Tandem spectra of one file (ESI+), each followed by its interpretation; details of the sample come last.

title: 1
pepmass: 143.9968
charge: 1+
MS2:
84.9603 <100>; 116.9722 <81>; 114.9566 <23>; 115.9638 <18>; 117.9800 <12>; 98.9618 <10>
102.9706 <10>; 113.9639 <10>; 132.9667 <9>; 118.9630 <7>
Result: Reads as inorganic or metal-containing ion. Eluted at 11 s.

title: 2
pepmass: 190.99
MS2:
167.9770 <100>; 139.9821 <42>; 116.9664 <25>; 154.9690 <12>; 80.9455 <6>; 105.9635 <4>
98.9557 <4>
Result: Reads as inorganic or metal-containing ion. Eluted at 11 s.

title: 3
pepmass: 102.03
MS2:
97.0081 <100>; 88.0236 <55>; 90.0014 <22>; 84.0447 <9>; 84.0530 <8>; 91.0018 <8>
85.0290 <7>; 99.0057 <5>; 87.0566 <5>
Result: Low-mass fragments fit 85.0290 C4H5O2+. Eluted at 11 s.

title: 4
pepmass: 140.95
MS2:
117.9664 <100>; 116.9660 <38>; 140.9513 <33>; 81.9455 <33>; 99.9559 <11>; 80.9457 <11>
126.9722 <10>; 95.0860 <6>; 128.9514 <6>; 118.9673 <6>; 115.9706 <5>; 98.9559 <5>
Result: Reads as inorganic or metal-containing ion. Eluted at 12 s.

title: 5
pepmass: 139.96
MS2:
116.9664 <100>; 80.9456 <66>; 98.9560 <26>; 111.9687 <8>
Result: Reads as inorganic or metal-containing ion. Eluted at 12 s.

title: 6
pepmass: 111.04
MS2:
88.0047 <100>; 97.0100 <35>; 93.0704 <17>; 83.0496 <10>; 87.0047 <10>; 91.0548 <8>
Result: No confident match or formula. Eluted at 12 s.

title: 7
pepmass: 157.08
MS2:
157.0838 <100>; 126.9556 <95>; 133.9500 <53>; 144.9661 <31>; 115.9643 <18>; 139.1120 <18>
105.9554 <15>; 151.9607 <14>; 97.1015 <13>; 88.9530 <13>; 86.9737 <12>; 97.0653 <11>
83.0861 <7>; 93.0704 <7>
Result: The ion is C6H10N3O2+. What was isolated is the M+1 isotope of that ion. Eluted at 12 s.

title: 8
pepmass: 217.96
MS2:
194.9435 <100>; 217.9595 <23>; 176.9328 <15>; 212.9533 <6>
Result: Reads as inorganic or metal-containing ion. Eluted at 12 s.

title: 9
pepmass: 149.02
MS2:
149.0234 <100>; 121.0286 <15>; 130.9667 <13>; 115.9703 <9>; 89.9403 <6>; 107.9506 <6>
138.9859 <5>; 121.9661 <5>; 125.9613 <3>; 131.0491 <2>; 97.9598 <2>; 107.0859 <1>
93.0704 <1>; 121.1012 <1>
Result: Unknown. Eluted at 13 s.

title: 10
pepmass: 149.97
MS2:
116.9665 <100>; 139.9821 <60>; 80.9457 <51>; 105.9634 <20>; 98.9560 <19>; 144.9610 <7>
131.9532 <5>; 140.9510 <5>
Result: Reads as inorganic or metal-containing ion. Eluted at 13 s.

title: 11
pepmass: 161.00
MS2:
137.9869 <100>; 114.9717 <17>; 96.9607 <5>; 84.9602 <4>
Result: Reads as inorganic or metal-containing ion. Eluted at 13 s.

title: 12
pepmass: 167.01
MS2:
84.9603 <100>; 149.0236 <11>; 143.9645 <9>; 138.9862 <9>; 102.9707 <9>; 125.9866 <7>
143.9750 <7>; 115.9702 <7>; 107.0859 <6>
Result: Reads as inorganic or metal-containing ion. Eluted at 14 s.

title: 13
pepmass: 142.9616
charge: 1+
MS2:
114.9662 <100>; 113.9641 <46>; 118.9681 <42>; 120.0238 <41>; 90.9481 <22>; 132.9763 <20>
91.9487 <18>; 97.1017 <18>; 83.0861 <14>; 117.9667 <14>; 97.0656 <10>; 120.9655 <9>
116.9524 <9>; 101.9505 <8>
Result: Reads as inorganic or metal-containing ion. Eluted at 14 s.

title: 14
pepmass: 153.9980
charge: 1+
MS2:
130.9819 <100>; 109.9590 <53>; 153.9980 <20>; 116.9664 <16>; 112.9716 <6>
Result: Reads as inorganic or metal-containing ion. Eluted at 14 s.

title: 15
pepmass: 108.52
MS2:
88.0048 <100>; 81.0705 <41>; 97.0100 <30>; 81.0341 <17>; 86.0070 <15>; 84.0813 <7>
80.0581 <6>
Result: Unassigned. Eluted at 14 s.

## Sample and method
Acquired on: Q Exactive
Preparation in this study: Grown on ISP2 agar 6 days; extracted with butanol or methanol; Q Exactive LC-MS/MS.
This injection: medium: ISP2 agar; time: 6 days; run type: medium control; strain: J1074
Dataset: Streptomyces albus J1074
